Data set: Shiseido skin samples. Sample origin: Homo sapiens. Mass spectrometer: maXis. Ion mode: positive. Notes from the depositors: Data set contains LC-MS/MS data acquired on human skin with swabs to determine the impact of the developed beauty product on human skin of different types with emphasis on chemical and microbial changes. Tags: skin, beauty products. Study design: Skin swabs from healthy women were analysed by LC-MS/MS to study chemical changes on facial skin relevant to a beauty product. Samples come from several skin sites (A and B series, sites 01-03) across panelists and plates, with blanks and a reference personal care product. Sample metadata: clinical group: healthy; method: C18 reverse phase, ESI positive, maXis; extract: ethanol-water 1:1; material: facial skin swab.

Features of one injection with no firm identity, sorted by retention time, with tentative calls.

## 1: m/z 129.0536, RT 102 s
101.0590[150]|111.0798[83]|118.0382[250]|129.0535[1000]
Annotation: Best ion formula, uncertain: C6H9O3+. This scan alone may not settle the call.

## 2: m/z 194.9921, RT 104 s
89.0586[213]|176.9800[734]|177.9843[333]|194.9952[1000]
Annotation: Likely inorganic or metal-containing ion.

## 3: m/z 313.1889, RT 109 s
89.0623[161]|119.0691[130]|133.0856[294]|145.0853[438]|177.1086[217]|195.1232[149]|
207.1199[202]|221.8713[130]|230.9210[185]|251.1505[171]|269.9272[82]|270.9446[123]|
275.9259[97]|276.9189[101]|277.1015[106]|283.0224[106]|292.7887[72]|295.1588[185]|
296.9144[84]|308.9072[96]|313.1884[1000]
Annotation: Best ion formula, uncertain: C13H29O8+.

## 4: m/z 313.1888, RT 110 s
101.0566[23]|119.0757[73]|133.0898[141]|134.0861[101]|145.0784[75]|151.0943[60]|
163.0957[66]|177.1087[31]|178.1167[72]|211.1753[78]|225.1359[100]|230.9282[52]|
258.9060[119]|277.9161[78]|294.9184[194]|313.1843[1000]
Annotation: Best ion formula, uncertain: C13H29O8+. This scan alone may not settle the call.

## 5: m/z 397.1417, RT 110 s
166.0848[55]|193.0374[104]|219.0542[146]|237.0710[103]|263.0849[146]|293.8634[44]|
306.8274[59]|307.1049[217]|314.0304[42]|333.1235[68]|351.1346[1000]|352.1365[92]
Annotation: Precursor loses CH2O2 to 351.1346. Formula candidates: C18H25N2O6S+ (score 0.22, explains 69%).

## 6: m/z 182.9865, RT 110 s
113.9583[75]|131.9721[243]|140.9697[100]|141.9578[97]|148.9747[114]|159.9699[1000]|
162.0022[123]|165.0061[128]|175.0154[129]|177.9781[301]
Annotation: Likely inorganic or metal-containing ion.

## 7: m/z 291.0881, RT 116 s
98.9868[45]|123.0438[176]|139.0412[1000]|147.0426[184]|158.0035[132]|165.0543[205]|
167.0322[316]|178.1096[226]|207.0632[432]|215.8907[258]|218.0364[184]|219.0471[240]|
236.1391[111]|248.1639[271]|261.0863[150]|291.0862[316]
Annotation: The ion is C15H15O6+.

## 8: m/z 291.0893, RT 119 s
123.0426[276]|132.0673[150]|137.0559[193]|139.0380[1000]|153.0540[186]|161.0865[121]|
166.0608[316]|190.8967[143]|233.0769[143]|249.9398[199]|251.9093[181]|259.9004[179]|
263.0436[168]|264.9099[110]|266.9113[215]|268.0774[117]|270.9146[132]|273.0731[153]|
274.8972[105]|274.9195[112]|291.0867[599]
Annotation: The ion is C15H15O6+. This scan alone may not settle the call.

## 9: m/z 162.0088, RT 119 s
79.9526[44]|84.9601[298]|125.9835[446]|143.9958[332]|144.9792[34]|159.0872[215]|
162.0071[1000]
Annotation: Likely metal adduct ion.

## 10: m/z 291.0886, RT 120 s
101.0580[123] = C5H9O2+|123.0431[153] = C7H7O2+|139.0391[1000] = C7H7O3+|147.0435[98] = C9H7O2+|161.0594[273] = C10H9O2+|165.0564[110] = C9H9O3+|
166.0512[47]|167.1162[166]|169.0561[188]|181.0516[136] = C9H9O4+|183.0610[103]|203.9065[123]|
207.0593[224]|221.9770[161]|232.9561[114]|254.9082[232]|272.9187[101]|284.9301[73]|
291.0892[779] = C15H15O6+ precursor
Annotation: Ion C15H15O6+, likely [M+H]+ of C15H14O6; structure open. Likely class: Flavonoids.
Structure candidates for C15H14O6 [M+H]+, most likely first: epicatechin, Oc1cc(O)c2c(c1)OC(c1ccc(O)c(O)c1)C(O)C2 (0.19); 3`,4,4`,5,7-Pentahydroxyflavan, Oc1cc(O)c2c(c1)OC(c1ccc(O)c(O)c1)CC2O (0.05); none of these (0.76)

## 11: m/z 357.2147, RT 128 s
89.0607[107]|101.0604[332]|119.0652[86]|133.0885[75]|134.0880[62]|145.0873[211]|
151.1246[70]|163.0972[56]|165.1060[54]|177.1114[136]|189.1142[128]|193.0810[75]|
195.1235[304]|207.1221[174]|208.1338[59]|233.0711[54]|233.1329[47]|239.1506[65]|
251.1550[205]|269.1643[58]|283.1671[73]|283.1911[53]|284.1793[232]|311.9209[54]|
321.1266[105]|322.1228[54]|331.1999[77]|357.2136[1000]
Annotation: Best ion formula, uncertain: C15H33O9+. This scan alone may not settle the call.

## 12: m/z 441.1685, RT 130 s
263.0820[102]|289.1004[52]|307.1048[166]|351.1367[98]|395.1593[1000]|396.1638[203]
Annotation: Formula candidates: C23H25N2O7+ (score 0.47, explains 97%); C20H29N2O7S+ (score 0.24, explains 97%).

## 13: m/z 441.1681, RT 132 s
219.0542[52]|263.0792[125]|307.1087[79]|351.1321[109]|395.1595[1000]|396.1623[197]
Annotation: Precursor loses CH2O2 to 395.1595. Formula candidates: C20H29N2O7S+ (score 0.16, explains 93%).

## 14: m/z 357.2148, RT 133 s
89.0597[90] = C4H9O2+|89.0900[12]|101.0614[87] = C5H9O2+|102.0636[30]|107.0705[35] = C4H11O3+|117.0866[13]|
133.0863[288] = C6H13O3+|134.0901[18]|145.0875[183] = C7H13O3+|146.0892[24]|151.0968[34] = C6H15O4+|151.1179[15]|
163.0990[25]|177.1133[118] = C8H17O4+|178.1162[14]|189.1117[141] = C9H17O4+|190.1169[20]|195.1226[77] = C8H19O5+|
207.1247[85] = C9H19O5+|251.1472[47] = C11H23O6+|269.1546[15]|289.9085[13]|295.1872[13]|313.1859[28] = C13H29O8+ (loss of C2H4O)|
357.2124[1000] = C15H33O9+ precursor
Annotation: Ion C15H33O9+, likely [M+H]+ of C15H32O9; structure open.

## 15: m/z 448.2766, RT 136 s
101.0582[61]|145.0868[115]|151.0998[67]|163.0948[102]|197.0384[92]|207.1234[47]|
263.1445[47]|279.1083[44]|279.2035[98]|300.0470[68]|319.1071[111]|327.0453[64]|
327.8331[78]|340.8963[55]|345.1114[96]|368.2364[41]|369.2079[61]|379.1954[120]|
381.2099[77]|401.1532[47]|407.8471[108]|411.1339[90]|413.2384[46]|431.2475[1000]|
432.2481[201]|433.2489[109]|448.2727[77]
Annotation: Precursor loses NH3 to 431.2475.

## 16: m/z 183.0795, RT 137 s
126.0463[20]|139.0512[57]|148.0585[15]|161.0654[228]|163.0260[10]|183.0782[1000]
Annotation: Likely inorganic or metal-containing ion. This scan alone may not settle the call.

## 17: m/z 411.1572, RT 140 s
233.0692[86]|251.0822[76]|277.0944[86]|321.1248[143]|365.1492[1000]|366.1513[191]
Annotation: Precursor loses CH2O2 to 365.1492. Formula candidates: C19H27N2O6S+ (score 0.16, explains 83%).

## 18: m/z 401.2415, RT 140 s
89.0594[74] = C4H9O2+|101.0593[145] = C5H9O2+|133.0858[236] = C6H13O3+|134.0919[22]|145.0862[121] = C7H13O3+|145.1082[33]|
146.0927[35]|151.0970[45] = C6H15O4+|171.0987[30]|177.1127[167] = C8H17O4+|178.1209[20]|189.1116[142] = C9H17O4+|
195.1251[102] = C8H19O5+|207.1252[43] = C9H19O5+|215.1271[21] = C11H19O4+|239.1461[55]|251.1521[77] = C11H23O6+|252.1541[22]|
295.1733[44] = C13H27O7+|296.1880[22]|313.1912[57]|314.2155[20]|321.1340[18]|327.2077[25]|
339.2049[22] = C15H31O8+ (loss of C2H6O2)|365.1591[21]|389.8715[22]|401.2405[1000] = C17H37O10+ precursor
Annotation: Ion C17H37O10+, likely [M+H]+ of C17H36O10; structure open. This scan alone may not settle the call.

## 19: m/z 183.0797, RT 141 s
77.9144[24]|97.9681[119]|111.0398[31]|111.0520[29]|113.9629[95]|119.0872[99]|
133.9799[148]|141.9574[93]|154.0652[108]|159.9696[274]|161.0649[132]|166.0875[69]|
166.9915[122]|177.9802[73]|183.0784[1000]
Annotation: Likely inorganic or metal-containing ion. This scan alone may not settle the call.
